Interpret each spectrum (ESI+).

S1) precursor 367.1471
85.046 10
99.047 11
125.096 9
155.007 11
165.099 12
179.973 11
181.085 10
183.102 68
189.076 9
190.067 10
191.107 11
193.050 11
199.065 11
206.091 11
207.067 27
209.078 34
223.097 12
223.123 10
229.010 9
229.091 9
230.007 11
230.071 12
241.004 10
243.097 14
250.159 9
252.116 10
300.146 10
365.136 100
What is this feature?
Not annotated. tR 1.3 min.

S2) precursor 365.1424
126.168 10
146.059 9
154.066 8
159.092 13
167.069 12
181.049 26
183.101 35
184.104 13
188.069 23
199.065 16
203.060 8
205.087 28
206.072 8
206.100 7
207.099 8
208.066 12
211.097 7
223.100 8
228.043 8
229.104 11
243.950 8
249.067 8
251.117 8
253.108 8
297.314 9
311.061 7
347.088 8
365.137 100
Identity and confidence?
Unknown. tR 1.5 min.

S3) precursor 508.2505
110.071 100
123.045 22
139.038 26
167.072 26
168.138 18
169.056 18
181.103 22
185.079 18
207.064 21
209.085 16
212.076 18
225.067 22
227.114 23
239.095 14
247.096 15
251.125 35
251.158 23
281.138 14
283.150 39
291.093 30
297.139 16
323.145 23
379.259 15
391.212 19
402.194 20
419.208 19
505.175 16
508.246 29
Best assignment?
By mass alone: 123.045 C7H7O2+, 110.071 C5H8N3+. Commonly read as 110.071 (histidine immonium), though other structures fit. tR 2.6 min.

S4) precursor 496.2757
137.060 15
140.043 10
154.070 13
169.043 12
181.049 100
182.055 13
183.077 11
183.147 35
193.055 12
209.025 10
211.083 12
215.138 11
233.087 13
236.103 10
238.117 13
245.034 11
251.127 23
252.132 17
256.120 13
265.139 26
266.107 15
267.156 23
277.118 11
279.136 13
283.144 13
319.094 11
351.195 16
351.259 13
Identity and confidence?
By mass alone: 137.060 C8H9O2+. tR 3.1 min.

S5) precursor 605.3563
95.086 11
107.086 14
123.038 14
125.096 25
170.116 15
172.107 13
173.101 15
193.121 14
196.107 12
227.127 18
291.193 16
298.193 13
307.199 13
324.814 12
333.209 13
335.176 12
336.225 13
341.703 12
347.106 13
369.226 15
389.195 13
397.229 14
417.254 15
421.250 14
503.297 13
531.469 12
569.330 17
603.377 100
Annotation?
By mass alone: 107.086 C8H11+, 95.086 C7H11+. tR 4.8 min.

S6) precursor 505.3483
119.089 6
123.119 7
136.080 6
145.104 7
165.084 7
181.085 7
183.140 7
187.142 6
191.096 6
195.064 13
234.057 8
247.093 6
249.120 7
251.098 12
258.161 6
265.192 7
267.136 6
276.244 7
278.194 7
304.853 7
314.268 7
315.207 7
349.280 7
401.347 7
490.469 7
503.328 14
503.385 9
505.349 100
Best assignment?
Ion formula probably C28H50NaO6+. This ion alone may not settle the call. tR 7.2 min.

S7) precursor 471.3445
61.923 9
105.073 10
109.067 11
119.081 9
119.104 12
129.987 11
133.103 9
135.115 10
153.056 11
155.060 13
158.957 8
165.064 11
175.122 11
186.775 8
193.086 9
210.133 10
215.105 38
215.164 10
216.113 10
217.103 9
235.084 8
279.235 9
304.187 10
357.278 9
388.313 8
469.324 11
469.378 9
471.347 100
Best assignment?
Ion formula probably C28H48NaO4+. tR 8.2 min.

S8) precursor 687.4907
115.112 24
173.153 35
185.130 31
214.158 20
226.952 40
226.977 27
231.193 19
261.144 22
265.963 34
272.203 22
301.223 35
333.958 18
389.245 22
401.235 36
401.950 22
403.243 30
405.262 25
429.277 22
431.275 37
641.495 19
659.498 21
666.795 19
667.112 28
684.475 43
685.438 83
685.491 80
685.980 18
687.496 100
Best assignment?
Neutral losses: CO to 659.498. By mass alone: 115.112 C7H15O+. tR 8.9 min.

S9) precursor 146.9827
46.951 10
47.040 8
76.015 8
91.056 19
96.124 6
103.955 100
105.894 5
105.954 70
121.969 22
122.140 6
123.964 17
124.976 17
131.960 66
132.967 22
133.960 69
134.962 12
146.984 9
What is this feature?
Reads as inorganic or metal-containing ion. tR 9.1 min.

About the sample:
Source given for the study: Homo sapiens
Mass spectrometer: maXis
Study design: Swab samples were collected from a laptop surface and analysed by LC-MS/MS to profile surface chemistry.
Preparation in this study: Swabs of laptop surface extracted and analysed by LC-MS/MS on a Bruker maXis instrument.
Run details: setting: laptop surface; material: laptop surface swab
Title: laptop v3
Tags: Laptop
MassIVE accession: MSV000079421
